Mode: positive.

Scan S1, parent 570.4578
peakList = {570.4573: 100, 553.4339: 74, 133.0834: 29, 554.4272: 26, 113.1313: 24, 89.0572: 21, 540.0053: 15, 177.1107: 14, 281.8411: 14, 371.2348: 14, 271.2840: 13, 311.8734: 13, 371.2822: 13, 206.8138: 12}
The ion is C29H64NO9+. This scan alone may not settle the call. Eluted at 434 s.

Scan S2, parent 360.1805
peakList = {163.0759: (100, "C10H11O2+"), 105.0337: (22, "C7H5O+"), 164.0795: 13, 164.0997: 6, 165.0765: (5, "C6H13O5+"), 80.0960: 5, 243.1592: 5, 320.9894: 5, 162.9938: 5, 282.2482: 5, 96.0495: 4, 331.2131: 4, 106.0379: 4, 358.3234: 4}
[M+NH4]+ of C20H22O5; probably Di(propylene glycol) dibenzoate, CC(COCC(C)OC(=O)c1ccccc1)OC(=O)c1ccccc1 or a near isomer. Class: Benzene and substituted derivatives. This scan alone may not settle the call. Eluted at 376 s.
Ranked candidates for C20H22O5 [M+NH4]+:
Di(propylene glycol) dibenzoate, CC(COCC(C)OC(=O)c1ccccc1)OC(=O)c1ccccc1 (0.46)
2-(2-benzoyloxypropoxy)propyl benzoate, CC(COC(=O)c1ccccc1)OCC(C)OC(=O)c1ccccc1 (0.19)
2-(1-benzoyloxypropan-2-yloxy)propyl benzoate, CC(COC(=O)c1ccccc1)OC(C)COC(=O)c1ccccc1 (0.09)
3-(3-benzoyloxypropoxy)propyl benzoate, O=C(OCCCOCCCOC(=O)c1ccccc1)c1ccccc1 (0.08)
something else (0.18)

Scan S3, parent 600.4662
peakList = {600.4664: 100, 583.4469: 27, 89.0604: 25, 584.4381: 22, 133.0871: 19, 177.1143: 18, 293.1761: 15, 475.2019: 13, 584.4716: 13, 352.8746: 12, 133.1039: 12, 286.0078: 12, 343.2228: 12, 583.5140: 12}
Ion formula probably C30H66NO10+. Eluted at 411 s.

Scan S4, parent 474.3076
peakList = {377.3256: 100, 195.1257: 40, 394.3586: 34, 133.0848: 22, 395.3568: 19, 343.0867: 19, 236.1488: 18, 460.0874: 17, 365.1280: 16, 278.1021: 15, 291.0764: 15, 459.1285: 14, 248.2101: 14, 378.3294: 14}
Ion formula probably C21H48NO8S+. This scan alone may not settle the call. Eluted at 378 s.

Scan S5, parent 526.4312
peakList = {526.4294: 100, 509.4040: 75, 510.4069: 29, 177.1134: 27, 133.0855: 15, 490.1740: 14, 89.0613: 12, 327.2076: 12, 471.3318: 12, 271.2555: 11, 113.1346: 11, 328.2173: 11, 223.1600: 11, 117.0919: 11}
Ion formula probably C27H60NO8+. This scan alone may not settle the call. Eluted at 435 s.

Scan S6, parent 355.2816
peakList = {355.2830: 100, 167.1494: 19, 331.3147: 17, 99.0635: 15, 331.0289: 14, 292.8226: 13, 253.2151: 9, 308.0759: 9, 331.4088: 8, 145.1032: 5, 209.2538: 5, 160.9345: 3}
Ion formula probably C21H39O4+. This scan alone may not settle the call. Eluted at 436 s.

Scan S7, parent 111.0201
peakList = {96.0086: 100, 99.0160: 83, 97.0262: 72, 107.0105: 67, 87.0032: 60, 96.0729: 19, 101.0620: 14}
Ion formula probably C2H8O3P+. This scan alone may not settle the call. Some main peaks are unassigned, so the spectrum may be mixed. Eluted at 434 s.

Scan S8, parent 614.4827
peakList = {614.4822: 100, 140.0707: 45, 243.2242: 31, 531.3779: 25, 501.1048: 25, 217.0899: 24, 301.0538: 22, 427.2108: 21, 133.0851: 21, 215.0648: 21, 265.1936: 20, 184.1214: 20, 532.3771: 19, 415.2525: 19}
The ion is C31H68NO10+. This scan alone may not settle the call. Eluted at 410 s.

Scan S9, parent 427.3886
peakList = {324.3257: (100, "C21H42NO+"), 325.3277: 29, 427.3905: (16, "C25H51N2O3+ (precursor)"), 385.1764: 14, 333.2954: 11, 326.3271: 7, 263.2292: 7, 226.9503: 6, 185.0993: 6, 107.0825: (6, "C3H11N2O2+"), 368.2849: 6, 308.2991: 5, 350.3232: 5, 179.1145: 5}
[M+H]+ of C25H50N2O3; a weak lead is carboxymethyl-dimethyl-[3-(octadecanoylamino)propyl]azanium, CCCCCCCCCCCCCCCCCC(=O)NCCC[N+](C)(C)CC(=O)[O-] or something close to it. This scan alone may not settle the call. Eluted at 400 s.
Ranked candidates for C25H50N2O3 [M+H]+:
carboxymethyl-dimethyl-[3-(octadecanoylamino)propyl]azanium, CCCCCCCCCCCCCCCCCC(=O)NCCC[N+](C)(C)CC(=O)[O-] (0.55)
CC(C)CCCCCCCCCCCCCCC(=O)NCCC[N+](C)(C)CC(=O)[O-] (0.04)
something else (0.41)

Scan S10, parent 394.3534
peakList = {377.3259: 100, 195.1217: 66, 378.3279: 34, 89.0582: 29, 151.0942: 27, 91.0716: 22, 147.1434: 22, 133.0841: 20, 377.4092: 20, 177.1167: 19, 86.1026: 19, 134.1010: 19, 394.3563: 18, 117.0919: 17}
The ion is C21H48NO5+. This scan alone may not settle the call. Some main peaks are unassigned, so the spectrum may be mixed. Eluted at 436 s.

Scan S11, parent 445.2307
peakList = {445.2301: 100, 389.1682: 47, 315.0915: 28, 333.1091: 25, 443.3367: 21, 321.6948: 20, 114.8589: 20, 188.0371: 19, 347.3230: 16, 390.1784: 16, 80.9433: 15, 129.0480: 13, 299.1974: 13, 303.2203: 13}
Ion formula probably C20H39NaO7P+. Another ion of the same compound would help confirm this. Eluted at 419 s.

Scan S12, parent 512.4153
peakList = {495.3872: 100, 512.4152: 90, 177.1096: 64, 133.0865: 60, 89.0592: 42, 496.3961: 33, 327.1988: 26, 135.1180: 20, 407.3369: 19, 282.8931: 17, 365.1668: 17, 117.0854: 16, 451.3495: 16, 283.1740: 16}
C26H58NO8+; most likely C26H54O8 as [M+NH4]+. No structure assigned. Eluted at 412 s.

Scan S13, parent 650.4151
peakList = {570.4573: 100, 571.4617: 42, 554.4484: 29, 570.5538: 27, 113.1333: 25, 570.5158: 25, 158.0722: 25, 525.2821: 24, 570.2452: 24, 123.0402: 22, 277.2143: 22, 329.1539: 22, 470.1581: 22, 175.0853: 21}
Precursor loses SO3 to 570.4573. Fragments with one fitting formula: 113.1333 C8H17+. No confident formula. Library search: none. Eluted at 388 s.

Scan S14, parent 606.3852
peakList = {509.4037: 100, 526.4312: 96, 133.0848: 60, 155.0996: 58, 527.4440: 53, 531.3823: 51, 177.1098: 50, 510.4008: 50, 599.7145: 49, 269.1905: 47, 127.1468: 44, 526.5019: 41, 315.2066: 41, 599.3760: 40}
Ion formula probably C27H60NO11S+. This scan alone may not settle the call. Eluted at 383 s.

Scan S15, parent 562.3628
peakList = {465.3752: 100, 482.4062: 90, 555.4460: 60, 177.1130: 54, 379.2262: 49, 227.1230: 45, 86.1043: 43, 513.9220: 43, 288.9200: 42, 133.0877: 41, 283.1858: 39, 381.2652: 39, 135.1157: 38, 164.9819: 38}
Ion formula probably C28H52NO10+. This spectrum alone may not be enough to confirm it. Some main peaks are unassigned, so the spectrum may be mixed. Eluted at 384 s.

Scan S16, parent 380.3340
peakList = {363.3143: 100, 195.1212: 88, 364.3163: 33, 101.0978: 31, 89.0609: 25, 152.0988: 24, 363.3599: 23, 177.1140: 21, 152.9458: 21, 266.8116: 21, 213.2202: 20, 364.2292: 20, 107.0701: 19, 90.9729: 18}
Ion formula probably C20H46NO5+. This scan alone may not settle the call. Some main peaks are unassigned, so the spectrum may be mixed. Eluted at 413 s.

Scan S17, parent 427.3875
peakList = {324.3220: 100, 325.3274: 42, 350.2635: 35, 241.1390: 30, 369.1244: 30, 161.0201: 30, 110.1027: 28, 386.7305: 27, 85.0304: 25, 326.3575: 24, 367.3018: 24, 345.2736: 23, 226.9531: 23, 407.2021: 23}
The ion is C25H51N2O3+. This scan alone may not settle the call. Some main peaks are unassigned, so the spectrum may be mixed. Eluted at 402 s.

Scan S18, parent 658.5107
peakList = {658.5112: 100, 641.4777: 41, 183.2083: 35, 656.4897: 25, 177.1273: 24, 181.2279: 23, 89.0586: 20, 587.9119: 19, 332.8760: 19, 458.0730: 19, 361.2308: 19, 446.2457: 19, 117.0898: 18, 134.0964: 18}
The ion is C33H72NO11+. This scan alone may not settle the call. Eluted at 429 s.

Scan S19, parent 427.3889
peakList = {324.3258: (100, "C21H42NO+"), 325.3304: 22, 427.3877: (18, "C25H51N2O3+ (precursor)"), 326.3298: 7, 333.2971: 3, 151.0977: 3, 262.0789: 2, 86.0305: 2, 407.1782: 2}
[M+H]+ of C25H50N2O3; a weak lead is carboxymethyl-dimethyl-[3-(octadecanoylamino)propyl]azanium, CCCCCCCCCCCCCCCCCC(=O)NCCC[N+](C)(C)CC(=O)[O-] or something close to it. This scan alone may not settle the call. Eluted at 399 s.
Ranked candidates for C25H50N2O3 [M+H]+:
carboxymethyl-dimethyl-[3-(octadecanoylamino)propyl]azanium, CCCCCCCCCCCCCCCCCC(=O)NCCC[N+](C)(C)CC(=O)[O-] (0.55)
CC(C)CCCCCCCCCCCCCCC(=O)NCCC[N+](C)(C)CC(=O)[O-] (0.04)
something else (0.41)

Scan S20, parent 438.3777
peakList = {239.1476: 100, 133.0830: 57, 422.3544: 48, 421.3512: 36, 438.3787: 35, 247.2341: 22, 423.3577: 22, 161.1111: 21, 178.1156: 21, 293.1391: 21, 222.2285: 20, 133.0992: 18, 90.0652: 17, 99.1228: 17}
Ion formula probably C23H52NO6+. Another ion of the same compound would help confirm this. Some main peaks are unassigned, so the spectrum may be mixed. Eluted at 434 s.

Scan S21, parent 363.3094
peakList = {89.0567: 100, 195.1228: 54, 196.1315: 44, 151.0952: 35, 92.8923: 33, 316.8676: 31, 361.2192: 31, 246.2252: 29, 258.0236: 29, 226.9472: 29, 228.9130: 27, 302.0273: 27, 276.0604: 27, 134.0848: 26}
The ion is C20H43O5+. This scan alone may not settle the call. Some main peaks are unassigned, so the spectrum may be mixed. Eluted at 416 s.

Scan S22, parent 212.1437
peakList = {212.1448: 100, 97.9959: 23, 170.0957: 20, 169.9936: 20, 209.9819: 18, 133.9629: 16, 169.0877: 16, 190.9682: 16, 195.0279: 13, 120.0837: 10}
Ion formula probably C15H18N+. Eluted at 395 s.

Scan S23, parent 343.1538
peakList = {163.0748: (100, "C10H11O2+"), 105.0342: (29, "C7H5O+"), 164.0753: 17, 85.1019: (11, "C6H13+"), 106.0605: 11, 135.0442: (10, "C8H7O2+"), 273.2667: 10, 164.0900: 9, 291.2393: 9, 307.0682: 9, 283.0036: 9, 108.0536: 8, 106.0400: 8, 341.3510: 8}
Tentatively Di(propylene glycol) dibenzoate, CC(COCC(C)OC(=O)c1ccccc1)OC(=O)c1ccccc1 (C20H22O5, [M+H]+). Eluted at 381 s.
Ranked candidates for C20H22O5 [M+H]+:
Di(propylene glycol) dibenzoate, CC(COCC(C)OC(=O)c1ccccc1)OC(=O)c1ccccc1 (0.54)
2-(2-benzoyloxypropoxy)propyl benzoate, CC(COC(=O)c1ccccc1)OCC(C)OC(=O)c1ccccc1 (0.07)
3-(3-benzoyloxypropoxy)propyl benzoate, O=C(OCCCOCCCOC(=O)c1ccccc1)c1ccccc1 (0.06)
something else (0.33)

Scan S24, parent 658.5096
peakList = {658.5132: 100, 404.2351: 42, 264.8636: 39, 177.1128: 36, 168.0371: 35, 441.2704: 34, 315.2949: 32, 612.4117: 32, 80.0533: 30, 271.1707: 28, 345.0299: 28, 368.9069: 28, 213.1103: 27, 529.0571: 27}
Ion formula probably C33H72NO11+. This scan alone may not settle the call. Some main peaks are unassigned, so the spectrum may be mixed. Eluted at 408 s.

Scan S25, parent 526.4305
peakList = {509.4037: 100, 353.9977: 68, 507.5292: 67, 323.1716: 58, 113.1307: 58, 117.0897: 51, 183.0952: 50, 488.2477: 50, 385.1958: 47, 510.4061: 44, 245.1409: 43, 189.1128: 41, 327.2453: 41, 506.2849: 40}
Precursor loses NH3 to 509.4037. No confident formula. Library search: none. Eluted at 409 s.

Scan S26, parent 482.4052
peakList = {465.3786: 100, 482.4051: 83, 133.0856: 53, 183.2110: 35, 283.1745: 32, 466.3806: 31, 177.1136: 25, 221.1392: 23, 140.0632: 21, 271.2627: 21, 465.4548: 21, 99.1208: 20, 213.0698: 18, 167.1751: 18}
The ion is C25H56NO7+. This scan alone may not settle the call. Eluted at 434 s.

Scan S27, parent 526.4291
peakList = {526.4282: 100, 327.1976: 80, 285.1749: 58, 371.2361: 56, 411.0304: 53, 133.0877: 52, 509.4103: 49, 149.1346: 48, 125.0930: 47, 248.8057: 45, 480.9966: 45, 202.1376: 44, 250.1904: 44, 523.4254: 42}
Ion formula probably C27H60NO8+. This scan alone may not settle the call. Some main peaks are unassigned, so the spectrum may be mixed. Eluted at 429 s.

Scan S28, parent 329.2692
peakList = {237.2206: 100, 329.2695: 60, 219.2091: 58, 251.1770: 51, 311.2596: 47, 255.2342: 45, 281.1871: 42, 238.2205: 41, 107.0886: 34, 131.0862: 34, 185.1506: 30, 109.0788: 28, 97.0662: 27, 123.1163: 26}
Ion formula probably C19H37O4+. Some main peaks are unassigned, so the spectrum may be mixed. Eluted at 416 s.

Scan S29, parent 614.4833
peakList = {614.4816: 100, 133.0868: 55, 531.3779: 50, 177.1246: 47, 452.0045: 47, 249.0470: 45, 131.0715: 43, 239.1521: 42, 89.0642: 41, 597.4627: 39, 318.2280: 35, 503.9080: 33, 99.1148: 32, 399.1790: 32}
Ion formula probably C31H68NO10+. Some main peaks are unassigned, so the spectrum may be mixed. Eluted at 408 s.

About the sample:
Source: Homo sapiens
Instrument: maXis
Study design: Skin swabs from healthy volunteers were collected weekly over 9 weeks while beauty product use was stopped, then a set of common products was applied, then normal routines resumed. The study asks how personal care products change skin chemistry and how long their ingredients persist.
Treatment: no beauty products
Clinical group: healthy
Material: skin swab, Armpit
Time: week 1.5
Method: C18 positive ESI, maXis Q-TOF
Study: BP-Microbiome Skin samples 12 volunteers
